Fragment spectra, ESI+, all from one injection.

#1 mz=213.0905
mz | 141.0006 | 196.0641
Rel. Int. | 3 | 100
assignment | - | C6H14NO4S+ loss of NH3
Interpretation: Best ion formula, uncertain: C6H17N2O4S+. Observed at 6.2 min. Collision energy 30.
Ranked candidates: MES, O=S(=O)(O)CCN1CCOCC1 as [M+NH4]+ 0.30; NCCC(O)CNCCS(=O)(=O)O as [M+H]+ (in silico) 0.05; NCCCNCC(O)CS(=O)(=O)O as [M+H]+ (in silico) 0.04; NCCN(CCO)CCS(=O)(=O)O as [M+H]+ (in silico) 0.03; other 0.58

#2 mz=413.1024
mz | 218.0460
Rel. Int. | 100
assignment | C6H13NNaO4S+
Interpretation: [2M+Na]+ of C6H13NO4S; a weak lead is MES, O=S(=O)(O)CCN1CCOCC1 or something close to it. This ion alone may not settle the call. Observed at 6.2 min. Collision energy 30.

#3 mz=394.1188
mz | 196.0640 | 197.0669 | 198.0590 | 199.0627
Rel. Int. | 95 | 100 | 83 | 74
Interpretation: No formula scored well. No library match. Observed at 6.2 min. Collision energy 30.

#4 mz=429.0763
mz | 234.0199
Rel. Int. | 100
assignment | C6H13KNO4S+
Interpretation: Best ion formula, uncertain: C12H26KN2O8S2+. This ion alone may not settle the call. Observed at 6.2 min. Collision energy 30.

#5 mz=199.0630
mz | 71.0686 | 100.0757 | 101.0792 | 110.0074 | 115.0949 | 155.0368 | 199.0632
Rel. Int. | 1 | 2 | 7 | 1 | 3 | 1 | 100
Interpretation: Composition C6H13FNO3S+; not identified further. The selected precursor is its M+1 isotope peak. Observed at 6.2 min. Collision energy 30.

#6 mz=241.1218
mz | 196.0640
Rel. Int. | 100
assignment | C6H14NO4S+ loss of C2H7N
Interpretation: Best ion formula, uncertain: C8H21N2O4S+. A better scan would help confirm this. Observed at 6.2 min. Collision energy 30.

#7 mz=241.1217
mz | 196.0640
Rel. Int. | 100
assignment | C6H14NO4S+ loss of C2H7N
Interpretation: Composition C8H21N2O4S+; not identified further. A better scan would help confirm this. Observed at 6.3 min. Collision energy 30.

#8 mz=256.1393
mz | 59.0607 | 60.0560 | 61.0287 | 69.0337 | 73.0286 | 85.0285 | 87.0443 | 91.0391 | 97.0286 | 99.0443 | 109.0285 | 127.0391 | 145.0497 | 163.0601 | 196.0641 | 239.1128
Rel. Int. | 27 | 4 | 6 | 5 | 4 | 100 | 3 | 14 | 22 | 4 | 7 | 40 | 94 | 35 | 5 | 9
assignment | - | - | C2H5O2+ | C4H5O+ | - | C4H5O2+ | - | C3H7O3+ | C5H5O2+ | C5H7O2+ | C6H5O2+ | C6H7O3+ | C6H9O4+ | C6H11O5+ loss of C3H11NO2 | - | C9H19O7+ loss of NH3
Interpretation: [M+NH4]+ of C9H18O7; a weak lead is 2-Hydroxypropyl beta-D-glucopyranoside, CC(O)COC1OC(CO)C(O)C(O)C1O or something close to it. Likely class: Organooxygen compounds. Observed at 6.3 min. Collision energy 30.
Ranked candidates for C9H18O7 [M+NH4]+: 2-Hydroxypropyl beta-D-glucopyranoside, CC(O)COC1OC(CO)C(O)C(O)C1O 0.24; other 0.76

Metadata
Sample origin: Arabidopsis thaliana
Mass spectrometer: Thermo Q Exactive HF hybrid Orbitrap
Sample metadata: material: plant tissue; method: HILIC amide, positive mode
Data set: Arabidopsis Nit1 knockout metabolomics
Accession: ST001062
